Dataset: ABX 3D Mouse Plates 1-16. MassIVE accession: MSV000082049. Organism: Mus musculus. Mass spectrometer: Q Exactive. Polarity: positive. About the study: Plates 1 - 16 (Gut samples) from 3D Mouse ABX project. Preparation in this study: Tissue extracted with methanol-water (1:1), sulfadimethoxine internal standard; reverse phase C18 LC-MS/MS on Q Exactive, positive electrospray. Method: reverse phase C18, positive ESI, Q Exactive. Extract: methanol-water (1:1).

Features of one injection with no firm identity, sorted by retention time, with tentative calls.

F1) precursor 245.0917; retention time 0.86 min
TALL [50-100%]: 144.0809 [C10H10N+] | MEDIUM [10-50%]: 70.0654 [C4H8N+] / 74.0239 [C2H4NO2+] / 84.0809 / 86.0965 / 130.0651 [C9H8N+] / 170.0601 [C11H8NO+ (C2H5NO2 lost)] / 203.0815 [C11H11N2O2+ (C2H2O lost)] / 245.0917 [precursor] | SHORT [0-10%]: 70.0290 [C3H4NO+] / 72.0810 / 84.0446 [C4H6NO+] / 102.0551 [C4H8NO2+] / 129.1022 / 130.0862 / 145.0845 / 147.1128 / 200.0709 [C12H10NO2+ (CH3NO lost)]
ID: The ion is C13H13N2O3+. A better scan would help confirm this.
Chance of each structure for C13H12N2O3 [M+H]+: 2-[2-(1H-indol-3-yl)-4-oxoazetidin-1-yl]acetic acid, O=C(O)CN1C(=O)CC1c1c[nH]c2ccccc12 (0.10) | O=Cn1c2c(c3ccccc31)CC(C(=O)O)NC2 (0.07) | none of these (0.83)

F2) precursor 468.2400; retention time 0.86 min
TALL [50-100%]: 70.0655 [C4H8N+] / 120.0810 [C8H10N+] | MEDIUM [10-50%]: 72.0810 [C4H10N+] / 74.0604 [C3H8NO+] / 84.0444 [C4H6NO+] / 84.0809 [C5H10N+] / 86.0964 [C5H12N+] / 110.0714 [C5H8N3+] / 112.0870 [C5H10N3+] / 129.1023 / 136.0762 [C8H10NO+] / 156.0767 [C6H10N3O2+] | SHORT [0-10%]: 102.0552 [C4H8NO2+] / 121.0844 / 219.1494 [C13H19N2O+] / 235.1205 / 353.1903 / 424.2173
ID: Ion formula probably C19H35N5NaO7+. Another ion of the same compound would help confirm this.

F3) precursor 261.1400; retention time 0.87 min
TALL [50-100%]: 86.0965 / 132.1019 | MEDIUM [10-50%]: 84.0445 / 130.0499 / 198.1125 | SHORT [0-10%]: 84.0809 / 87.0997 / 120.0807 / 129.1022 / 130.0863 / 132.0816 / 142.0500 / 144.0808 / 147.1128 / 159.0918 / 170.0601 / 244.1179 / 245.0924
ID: By mass alone: 86.0965 C5H12N+, 84.0445 C4H6NO+. Possible markers: 86.0965 (leucine or isoleucine immonium), 84.0445 (glutamate or glutamine fragment).
